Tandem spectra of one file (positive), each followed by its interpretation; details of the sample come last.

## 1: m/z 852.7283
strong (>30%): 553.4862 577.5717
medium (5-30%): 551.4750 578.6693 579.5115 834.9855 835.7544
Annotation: The ion is C51H98NO8+. A better scan would help confirm this. RT 1537 s.

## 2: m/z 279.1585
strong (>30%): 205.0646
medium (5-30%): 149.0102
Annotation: The ion is C16H23O4+. A better scan would help confirm this. Much of the strong signal is not assigned to this ion. RT 1540 s.

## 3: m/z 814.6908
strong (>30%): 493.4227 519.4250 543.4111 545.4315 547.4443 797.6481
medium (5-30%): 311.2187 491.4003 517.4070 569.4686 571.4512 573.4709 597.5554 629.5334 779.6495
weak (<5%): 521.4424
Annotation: Best ion formula, uncertain: C51H92NO6+. RT 1547 s.

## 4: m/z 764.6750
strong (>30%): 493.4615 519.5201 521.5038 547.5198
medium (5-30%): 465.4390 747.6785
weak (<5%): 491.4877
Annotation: The ion is C47H90NO6+. A better scan would help confirm this. RT 1551 s.

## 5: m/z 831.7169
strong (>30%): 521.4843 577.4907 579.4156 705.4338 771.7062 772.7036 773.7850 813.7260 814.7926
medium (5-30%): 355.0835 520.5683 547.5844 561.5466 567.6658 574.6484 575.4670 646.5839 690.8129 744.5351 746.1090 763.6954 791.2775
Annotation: Best ion formula, uncertain: C51H95N2O6+. Another ion of the same compound would help confirm this. RT 1557 s.

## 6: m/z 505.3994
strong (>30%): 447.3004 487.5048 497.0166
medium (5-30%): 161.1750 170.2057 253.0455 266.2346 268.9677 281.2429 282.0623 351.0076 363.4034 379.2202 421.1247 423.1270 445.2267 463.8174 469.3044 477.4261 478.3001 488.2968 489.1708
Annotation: Best ion formula, uncertain: C30H53N2O4+. A better scan would help confirm this. RT 1561 s.

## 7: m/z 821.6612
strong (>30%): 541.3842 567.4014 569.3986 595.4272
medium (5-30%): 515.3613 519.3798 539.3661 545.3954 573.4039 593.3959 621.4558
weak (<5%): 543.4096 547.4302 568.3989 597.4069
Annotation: Best ion formula, uncertain: C51H90NaO6+. RT 1566 s.
Fragment ions: 519.3798 = C33H52NaO3+ | 541.3842 = C32H54NaO5+ | 567.4014 = C34H56NaO5+

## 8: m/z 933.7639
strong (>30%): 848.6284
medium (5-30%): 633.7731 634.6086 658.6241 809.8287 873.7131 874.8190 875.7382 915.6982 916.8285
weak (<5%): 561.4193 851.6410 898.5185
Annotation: Best ion formula, uncertain: C59H101N2O6+. Another ion of the same compound would help confirm this. RT 1572 s.

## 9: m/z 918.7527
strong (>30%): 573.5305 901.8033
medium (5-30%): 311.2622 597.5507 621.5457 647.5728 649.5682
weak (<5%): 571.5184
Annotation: Best ion formula, uncertain: C59H100NO6+. RT 1578 s.
Fragment ions: 621.5457 = C39H73O5+

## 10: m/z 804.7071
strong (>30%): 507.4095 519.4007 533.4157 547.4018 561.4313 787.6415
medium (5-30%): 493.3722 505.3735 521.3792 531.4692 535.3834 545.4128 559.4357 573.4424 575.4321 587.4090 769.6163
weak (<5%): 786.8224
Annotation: The ion is C50H94NO6+. A better scan would help confirm this. Much of the strong signal is not assigned to this ion. RT 1581 s.

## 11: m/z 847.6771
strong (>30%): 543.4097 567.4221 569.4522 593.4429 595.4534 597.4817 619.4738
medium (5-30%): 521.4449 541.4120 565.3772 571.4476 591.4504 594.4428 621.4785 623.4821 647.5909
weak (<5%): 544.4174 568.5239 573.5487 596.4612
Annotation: The ion is C53H92NaO6+. Another ion of the same compound would help confirm this. RT 1583 s.

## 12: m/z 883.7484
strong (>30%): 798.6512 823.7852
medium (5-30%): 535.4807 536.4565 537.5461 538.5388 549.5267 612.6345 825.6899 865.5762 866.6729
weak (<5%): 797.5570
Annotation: Best ion formula, uncertain: C55H99N2O6+. Another ion of the same compound would help confirm this. RT 1583 s.
Fragment ions: 798.6512 = C49H86N2O6+•

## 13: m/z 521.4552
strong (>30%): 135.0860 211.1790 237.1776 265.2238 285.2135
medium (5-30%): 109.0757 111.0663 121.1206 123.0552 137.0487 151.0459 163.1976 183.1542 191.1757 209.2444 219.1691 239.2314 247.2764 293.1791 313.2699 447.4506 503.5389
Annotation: The ion is C33H61O4+. A better scan would help confirm this. Much of the strong signal is not assigned to this ion. RT 1589 s.

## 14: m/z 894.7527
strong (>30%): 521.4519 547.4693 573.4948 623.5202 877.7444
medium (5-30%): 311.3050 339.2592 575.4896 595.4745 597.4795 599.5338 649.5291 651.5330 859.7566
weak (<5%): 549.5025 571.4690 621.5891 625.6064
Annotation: Best ion formula, uncertain: C57H100NO6+. RT 1593 s.

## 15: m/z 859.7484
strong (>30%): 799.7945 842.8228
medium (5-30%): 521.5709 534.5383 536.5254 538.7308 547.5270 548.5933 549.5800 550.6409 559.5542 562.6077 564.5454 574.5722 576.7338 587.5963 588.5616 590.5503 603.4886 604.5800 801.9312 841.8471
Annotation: Best ion formula, uncertain: C53H99N2O6+. Another ion of the same compound would help confirm this. RT 1594 s.

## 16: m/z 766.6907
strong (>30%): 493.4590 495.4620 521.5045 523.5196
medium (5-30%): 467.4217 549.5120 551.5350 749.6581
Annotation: Best ion formula, uncertain: C47H92NO6+. A better scan would help confirm this. RT 1595 s.

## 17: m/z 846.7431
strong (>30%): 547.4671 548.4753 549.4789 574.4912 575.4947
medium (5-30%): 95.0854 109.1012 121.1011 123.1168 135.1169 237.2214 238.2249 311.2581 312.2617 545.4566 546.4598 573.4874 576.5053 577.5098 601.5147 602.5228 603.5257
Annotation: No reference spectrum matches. No confident formula. By mass alone: 135.1169 C10H15+, 123.1168 C9H15+, 121.1011 C9H13+, 109.1012 C8H13+, 95.0854 C7H11+. RT 1597 s.

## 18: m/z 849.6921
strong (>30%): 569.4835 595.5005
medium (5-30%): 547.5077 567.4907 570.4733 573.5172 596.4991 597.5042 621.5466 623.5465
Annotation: Best ion formula, uncertain: C53H94NaO6+. A better scan would help confirm this. RT 1598 s.

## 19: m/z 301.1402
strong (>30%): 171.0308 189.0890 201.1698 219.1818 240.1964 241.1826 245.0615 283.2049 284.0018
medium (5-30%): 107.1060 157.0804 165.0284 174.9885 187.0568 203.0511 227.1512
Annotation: Best ion formula, uncertain: C16H22NaO4+. A better scan would help confirm this. RT 1601 s.

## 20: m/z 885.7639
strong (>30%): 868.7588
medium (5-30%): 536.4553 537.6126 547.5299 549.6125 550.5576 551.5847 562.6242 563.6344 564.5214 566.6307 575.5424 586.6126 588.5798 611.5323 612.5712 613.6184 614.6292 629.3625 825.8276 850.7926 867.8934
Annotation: Best ion formula, uncertain: C55H101N2O6+. Another ion of the same compound would help confirm this. RT 1603 s.
Fragment ions: 550.5576 = C36H72NO2+ | 575.5424 = C41H69N+• | 612.5712 = C41H74NO2+ | 868.7588 = C55H100N2O5+•

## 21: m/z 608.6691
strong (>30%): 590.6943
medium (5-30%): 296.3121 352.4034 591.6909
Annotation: Best ion formula, uncertain: C41H86NO+. RT 1605 s.

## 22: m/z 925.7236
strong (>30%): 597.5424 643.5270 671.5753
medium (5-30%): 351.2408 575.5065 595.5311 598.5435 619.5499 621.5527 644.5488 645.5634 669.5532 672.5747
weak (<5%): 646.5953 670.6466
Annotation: Best ion formula, uncertain: C59H98NaO6+. A better scan would help confirm this. RT 1608 s.

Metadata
Organism: Homo sapiens
Instrument: LTQ Orbitrap Velos
Strain: Huh7 cell line
Time: 48 h post infection
Method: positive ion mode lipidomics, LC-MS/MS
Treatment: mock infection
Material: cultured cells (lipid extract)
Project: A global lipid map defines a network essential for Zika virus replication
